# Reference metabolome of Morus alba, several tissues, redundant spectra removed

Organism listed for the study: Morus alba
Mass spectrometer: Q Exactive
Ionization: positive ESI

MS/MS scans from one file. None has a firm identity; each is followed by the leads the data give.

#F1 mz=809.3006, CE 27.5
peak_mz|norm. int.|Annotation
327.086|100|C18H15O6+
299.055|76|C16H11O6+
561.248|38|C33H37O8+
543.238|13|C33H35O7+
121.029|11|C7H5O2+
127.039|8|C6H7O3+
85.029|8|C4H5O2+
81.034|7|C5H5O+
109.029|7|C6H5O2+
69.034|6|C4H5O+
79.055|5|C6H7+
353.102|5|C20H17O6+
67.055|5|C5H7+
91.055|5|C7H7+
313.071|5|C17H13O6+
81.070|5|C6H9+
339.087|4|C19H15O6+
93.070|4|C7H9+
287.055|4|C15H11O6+
105.070|4|C8H9+
325.071|4|C18H13O6+
What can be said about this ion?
Ion C42H49O16+, likely [M+H]+ of C42H48O16; structure open.

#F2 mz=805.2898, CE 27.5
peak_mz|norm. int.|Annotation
167.070|100|C9H11O3+
181.050|80|C9H9O4+
643.238|45|C33H39O13+
385.128|42|C21H21O7+
173.060|26|C11H9O2+
145.065|16|C10H9O+
417.155|16|C22H25O8+
117.070|10|C9H9+
357.134|10|C20H21O6+
123.044|9|C7H7O2+
233.081|9|C13H13O4+
115.054|9|C9H7+
235.096|9|C13H15O4+
85.029|8|C4H5O2+
184.073|8|
805.290|7|precursor
387.143|7|C21H23O7+
205.086|7|C12H13O3+
415.139|7|C22H23O8+
65.039|6|C5H5+
171.065|5|C8H11O4+
203.070|5|C12H11O3+
91.055|5|C7H7+
209.081|5|C11H13O4+
107.050|5|C7H7O+
155.061|5|
86.097|5|
177.054|5|C10H9O3+
What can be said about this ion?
Ion C39H49O18+, likely [M+H]+ of C39H48O18; structure open.

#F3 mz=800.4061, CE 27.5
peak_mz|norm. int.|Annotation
147.044|100|C9H7O2+
800.406|39|precursor
119.049|24|C8H7O+
330.264|20|C18H36NO4+
250.253|16|C17H32N+
91.055|12|C7H7+
268.263|11|C17H34NO+
312.253|10|C18H34NO3+
85.029|5|C4H5O2+
638.354|5|C33H52NO11+
252.232|4|C16H30NO+
Identity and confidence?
Ion C39H62NO16+, likely [M+H]+ of C39H61NO16; structure open.

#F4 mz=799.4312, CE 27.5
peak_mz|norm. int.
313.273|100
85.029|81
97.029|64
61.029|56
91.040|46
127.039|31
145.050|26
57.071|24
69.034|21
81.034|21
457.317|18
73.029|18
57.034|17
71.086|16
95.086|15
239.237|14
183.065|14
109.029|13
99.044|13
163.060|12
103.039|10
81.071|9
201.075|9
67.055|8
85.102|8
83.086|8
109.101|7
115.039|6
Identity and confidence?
Low-mass fragments fit 163.060 C6H11O5+, 145.050 C6H9O4+, 127.039 C6H7O3+, 115.039 C5H7O3+, 109.101 C8H13+, 109.029 C6H5O2+, 103.039 C4H7O3+, 99.044 C5H7O2+, 97.029 C5H5O2+, 95.086 C7H11+, 91.040 C3H7O3+, 85.029 C4H5O2+, 83.086 C6H11+.

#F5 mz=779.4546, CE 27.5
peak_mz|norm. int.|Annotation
779.455|100|precursor
501.231|11|C22H38NaO11+
81.071|6|C6H9+
61.029|5|C2H5O2+
67.055|5|C5H7+
85.029|5|C4H5O2+
97.029|5|C5H5O2+
73.029|4|C3H5O2+
519.294|4|C27H44NaO8+
283.153|4|C13H24NaO5+
69.895|4|
93.070|4|C7H9+
81.034|4|C5H5O+
91.040|3|C3H7O3+
69.034|3|C4H5O+
121.102|3|C9H13+
243.085|3|C9H16NaO6+
95.086|3|C7H11+
79.055|2|C6H7+
107.086|2|C8H11+
91.055|2|C7H7+
317.178|2|
57.034|2|C3H5O+
105.071|2|C8H9+
149.097|2|C10H13O+
131.085|2|C10H11+
55.055|2|C4H7+
119.085|2|C9H11+
Which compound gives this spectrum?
Ion C40H68NaO13+, likely [M+Na]+ of C40H68O13; structure open.

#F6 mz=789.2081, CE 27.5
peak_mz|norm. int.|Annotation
303.050|100|C15H11O7+
465.103|12|C21H21O12+
85.029|9|C4H5O2+
What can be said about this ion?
Ion C33H41O22+, likely [M+H]+ of C33H40O22; structure open. Likely class: Flavonoids.
Ranked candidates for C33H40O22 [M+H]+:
O=c1c(OC2OC(CO)C(O)C(O)C2OC2OC(CO)C(O)C(O)C2O)c(-c2ccc(O)c(O)c2)oc2cc(OC3OC(CO)C(O)C(O)C3O)cc(O)c12, p=7%
O=c1c(OC2OC(CO)C(O)C(O)C2O)c(-c2ccc(O)c(O)c2)oc2cc(OC3OC(CO)C(OC4OC(CO)C(O)C(O)C4O)C(O)C3O)cc(O)c12, p=3%
Quercetin 3-sophorotrioside, O=c1c(OC2OC(CO)C(O)C(O)C2OC2OC(CO)C(O)C(O)C2OC2OC(CO)C(O)C(O)C2O)c(-c2ccc(O)c(O)c2)oc2cc(O)cc(O)c12, p=3%
something else, p=87%

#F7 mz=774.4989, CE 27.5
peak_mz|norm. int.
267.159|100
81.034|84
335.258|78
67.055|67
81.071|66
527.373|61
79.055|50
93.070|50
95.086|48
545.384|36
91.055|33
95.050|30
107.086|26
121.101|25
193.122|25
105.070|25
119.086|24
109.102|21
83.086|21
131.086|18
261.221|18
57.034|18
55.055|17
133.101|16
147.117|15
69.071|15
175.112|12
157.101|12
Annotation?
Low-mass fragments fit 157.101 C12H13+, 147.117 C11H15+, 131.086 C10H11+, 121.101 C9H13+, 119.086 C9H11+, 109.102 C8H13+, 107.086 C8H11+, 105.070 C8H9+, 95.086 C7H11+, 95.050 C6H7O+, 93.070 C7H9+, 91.055 C7H7+. Possible markers: 91.055 (benzyl or tropylium).

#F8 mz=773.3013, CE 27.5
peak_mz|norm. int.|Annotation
153.018|100|C7H5O4+
575.228|24|C33H35O9+
555.092|21|
381.097|20|C21H17O7+
313.034|17|C16H9O7+
69.071|15|C5H9+
593.240|15|C33H37O10+
339.050|14|C18H11O7+
543.091|12|
303.048|12|
283.060|11|C16H11O5+
85.029|11|C4H5O2+
282.052|11|C16H10O5+•
81.071|11|C6H9+
557.214|10|
323.055|10|C18H11O6+
611.246|9|
421.126|9|
93.070|9|C7H9+
67.055|9|C5H7+
95.086|8|C7H11+
283.096|8|C17H15O4+
91.055|8|C7H7+
315.051|7|C16H11O7+
391.118|7|C23H19O6+
79.055|7|C6H7+
69.034|7|C4H5O+
81.034|7|C5H5O+
Best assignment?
Best ion formula, uncertain: C39H49O16+.

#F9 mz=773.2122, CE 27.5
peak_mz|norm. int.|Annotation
303.050|100|C15H11O7+
465.103|16|C21H21O12+
85.029|12|C4H5O2+
71.050|8|C4H7O+
Best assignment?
Ion C33H41O21+, likely [M+H]+ of C33H40O21; structure open. Likely class: Flavonoids.
Ranked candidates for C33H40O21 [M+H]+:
CC1OC(OC2C(Oc3c(-c4ccc(O)c(O)c4)oc4cc(OC5OC(CO)C(O)C(O)C5O)cc(O)c4c3=O)OC(CO)C(O)C2O)C(O)C(O)C1O, p=8%
CC1OC(OCC2OC(Oc3c(-c4ccc(O)cc4)oc4cc(O)c(OC5OC(CO)C(O)C(O)C5O)c(O)c4c3=O)C(O)C(O)C2O)C(O)C(O)C1O, p=4%
CC1OC(OCC2OC(Oc3cc(O)c4c(=O)c(OC5OC(CO)C(O)C(O)C5O)c(-c5ccc(O)c(O)c5)oc4c3)C(O)C(O)C2O)C(O)C(O)C1O, p=3%
something else, p=85%

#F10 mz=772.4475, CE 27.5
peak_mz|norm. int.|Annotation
81.071|100|C6H9+
283.154|96|C15H23O5+
79.055|93|C6H7+
67.055|90|C5H7+
291.195|89|C18H27O3+
163.075|85|C10H11O2+
557.347|77|
105.070|74|C8H9+
93.070|72|C7H9+
91.055|68|C7H7+
575.357|67|C33H51O8+
55.055|67|C4H7+
477.284|61|C27H41O7+
107.086|59|C8H11+
69.071|59|C5H9+
81.034|58|C5H5O+
275.201|51|C18H27O2+
95.086|48|C7H11+
119.086|48|C9H11+
285.170|44|C15H25O5+
181.087|43|C10H13O3+
83.086|43|C6H11+
133.101|36|C10H13+
163.112|36|C11H15O+
349.237|36|C21H33O4+
211.133|34|C12H19O3+
227.129|33|C12H19O4+
97.102|32|C7H13+
What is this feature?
Ion C39H66NO14+, likely [M+NH4]+ of C39H62O14; structure open.

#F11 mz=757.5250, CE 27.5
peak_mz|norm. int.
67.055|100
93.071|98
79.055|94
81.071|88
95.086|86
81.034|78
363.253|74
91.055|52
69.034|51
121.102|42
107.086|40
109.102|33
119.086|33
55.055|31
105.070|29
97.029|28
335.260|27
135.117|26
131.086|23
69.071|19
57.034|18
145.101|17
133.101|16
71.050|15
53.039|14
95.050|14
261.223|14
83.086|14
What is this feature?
Low-mass fragments fit 145.101 C11H13+, 135.117 C10H15+, 133.101 C10H13+, 131.086 C10H11+, 121.102 C9H13+, 119.086 C9H11+, 109.102 C8H13+, 107.086 C8H11+, 105.070 C8H9+, 97.029 C5H5O2+, 95.086 C7H11+, 95.050 C6H7O+, 91.055 C7H7+. Possible markers: 91.055 (benzyl or tropylium).

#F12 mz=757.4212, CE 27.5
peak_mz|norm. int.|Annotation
81.071|100|C6H9+
85.029|95|C4H5O2+
69.071|93|C5H9+
95.086|90|C7H11+
105.019|73|C3H5O4+
127.039|49|C6H7O3+
207.211|46|C15H27+
109.102|45|C8H13+
111.117|44|C8H15+
87.008|39|C3H3O3+
145.050|37|C6H9O4+
97.102|37|C7H13+
69.034|35|C4H5O+
225.221|33|C15H29O+
151.148|32|C11H19+
123.117|32|C9H15+
249.060|29|C9H13O8+
97.029|28|C5H5O2+
67.055|28|C5H7+
55.055|27|C4H7+
231.049|24|C9H11O7+
109.029|23|C6H5O2+
81.034|21|C5H5O+
97.065|21|C6H9O+
163.060|20|C6H11O5+
79.055|19|C6H7+
83.086|19|C6H11+
93.071|19|C7H9+
Which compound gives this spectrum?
Best ion formula, uncertain: C35H65O17+.

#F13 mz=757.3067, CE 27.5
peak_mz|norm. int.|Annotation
303.050|100|C15H11O7+
275.201|12|C18H27O2+
577.243|11|C33H37O9+
93.070|9|C7H9+
137.023|9|C7H5O3+
79.055|7|C6H7+
67.055|7|C5H7+
69.071|7|C5H9+
81.071|7|C6H9+
315.050|6|C16H11O7+
335.258|6|C21H35O3+
91.055|5|C7H7+
95.086|5|C7H11+
595.252|5|
85.029|5|C4H5O2+
121.101|5|C9H13+
105.070|5|C8H9+
327.050|5|C17H11O7+
153.019|5|C7H5O4+
119.086|4|C9H11+
229.049|4|C13H9O4+
257.045|4|C14H9O5+
Which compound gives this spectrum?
Ion C39H49O15+, likely [M+H]+ of C39H48O15; structure open.

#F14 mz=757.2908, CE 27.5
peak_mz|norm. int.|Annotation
109.102|100|C8H13+
135.117|97|C10H15+
211.169|74|C13H23O2+
193.159|63|C13H21O+
119.086|41|C9H11+
175.148|40|C13H19+
95.086|33|C7H11+
127.039|27|C6H7O3+
81.070|23|C6H9+
109.029|22|C6H5O2+
107.086|21|C8H11+
67.055|20|C5H7+
69.034|19|C4H5O+
133.101|18|C10H13+
85.029|17|C4H5O2+
69.071|17|C5H9+
81.034|16|C5H5O+
137.096|16|C9H13O+
123.081|14|C8H11O+
121.101|14|C9H13+
93.070|14|C7H9+
105.070|13|C8H9+
97.029|12|C5H5O2+
83.050|11|C5H7O+
109.065|11|C7H9O+
55.055|10|C4H7+
91.055|10|C7H7+
123.117|10|C9H15+
Which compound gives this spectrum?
Best ion formula, uncertain: C35H49O18+.

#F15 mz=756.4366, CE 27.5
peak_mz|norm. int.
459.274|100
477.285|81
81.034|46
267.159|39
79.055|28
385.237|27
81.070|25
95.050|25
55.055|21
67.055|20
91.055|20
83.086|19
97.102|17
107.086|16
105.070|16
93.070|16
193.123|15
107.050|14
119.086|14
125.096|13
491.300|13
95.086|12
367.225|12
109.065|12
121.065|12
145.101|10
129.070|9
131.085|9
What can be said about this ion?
Low-mass fragments fit 145.101 C11H13+, 131.085 C10H11+, 129.070 C10H9+, 125.096 C8H13O+, 121.065 C8H9O+, 119.086 C9H11+, 109.065 C7H9O+, 107.086 C8H11+, 107.050 C7H7O+, 105.070 C8H9+, 97.102 C7H13+, 95.086 C7H11+, 95.050 C6H7O+, 93.070 C7H9+, 91.055 C7H7+, 81.070 C6H9+, 81.034 C5H5O+. Possible markers: 91.055 (benzyl or tropylium).

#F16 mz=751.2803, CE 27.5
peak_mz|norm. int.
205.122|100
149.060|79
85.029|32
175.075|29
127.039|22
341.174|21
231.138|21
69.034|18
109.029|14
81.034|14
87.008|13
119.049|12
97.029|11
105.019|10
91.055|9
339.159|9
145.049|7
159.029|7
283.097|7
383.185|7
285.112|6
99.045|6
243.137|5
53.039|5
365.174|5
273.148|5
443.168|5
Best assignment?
Low-mass fragments fit 159.029 C6H7O5+, 145.049 C6H9O4+, 127.039 C6H7O3+, 109.029 C6H5O2+, 105.019 C3H5O4+, 99.045 C5H7O2+, 97.029 C5H5O2+, 91.055 C7H7+, 87.008 C3H3O3+.

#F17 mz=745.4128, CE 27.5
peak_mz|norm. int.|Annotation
745.413|100|precursor
467.189|10|C21H32NaO10+
249.111|8|C12H18NaO4+
93.070|6|C7H9+
81.071|5|C6H9+
79.055|5|C6H7+
61.029|5|C2H5O2+
97.029|4|C5H5O2+
519.294|4|C27H44NaO8+
73.029|4|C3H5O2+
95.086|4|C7H11+
67.055|4|C5H7+
107.086|4|C8H11+
69.034|4|C4H5O+
163.112|4|C11H15O+
85.029|4|C4H5O2+
91.040|3|C3H7O3+
243.085|3|C9H16NaO6+
119.086|3|C9H11+
101.024|3|C4H5O3+
57.034|2|C3H5O+
145.101|2|C11H13+
135.117|2|C10H15+
227.129|2|C12H19O4+
81.034|2|C5H5O+
91.055|2|C7H7+
121.102|2|C9H13+
603.019|2|
Which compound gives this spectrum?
Ion C39H62NaO12+, likely [M+Na]+ of C39H62O12; structure open.

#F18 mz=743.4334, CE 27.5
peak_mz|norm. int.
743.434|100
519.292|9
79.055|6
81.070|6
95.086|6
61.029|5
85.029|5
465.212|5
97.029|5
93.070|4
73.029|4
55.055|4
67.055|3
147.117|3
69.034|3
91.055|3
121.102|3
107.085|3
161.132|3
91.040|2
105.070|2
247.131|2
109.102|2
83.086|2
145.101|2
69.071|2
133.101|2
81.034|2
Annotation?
Tentative formulas, best first: C40H64NaO11+, score 0.09. Low-mass fragments fit 161.132 C12H17+, 147.117 C11H15+, 133.101 C10H13+, 121.102 C9H13+, 109.102 C8H13+, 107.085 C8H11+, 105.070 C8H9+, 97.029 C5H5O2+, 95.086 C7H11+, 93.070 C7H9+, 91.040 C3H7O3+, 81.070 C6H9+, 79.055 C6H7+.

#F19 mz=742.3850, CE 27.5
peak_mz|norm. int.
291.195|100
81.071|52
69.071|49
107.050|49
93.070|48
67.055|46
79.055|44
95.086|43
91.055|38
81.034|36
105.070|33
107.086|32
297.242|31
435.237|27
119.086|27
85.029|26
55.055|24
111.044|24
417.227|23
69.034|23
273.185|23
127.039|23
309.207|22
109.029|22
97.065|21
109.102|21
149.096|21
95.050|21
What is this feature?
Low-mass fragments fit 149.096 C10H13O+, 127.039 C6H7O3+, 119.086 C9H11+, 111.044 C6H7O2+, 109.102 C8H13+, 109.029 C6H5O2+, 107.086 C8H11+, 107.050 C7H7O+, 105.070 C8H9+, 97.065 C6H9O+, 95.086 C7H11+, 95.050 C6H7O+, 93.070 C7H9+, 91.055 C7H7+, 85.029 C4H5O2+, 81.034 C5H5O+. Possible markers: 91.055 (benzyl or tropylium).
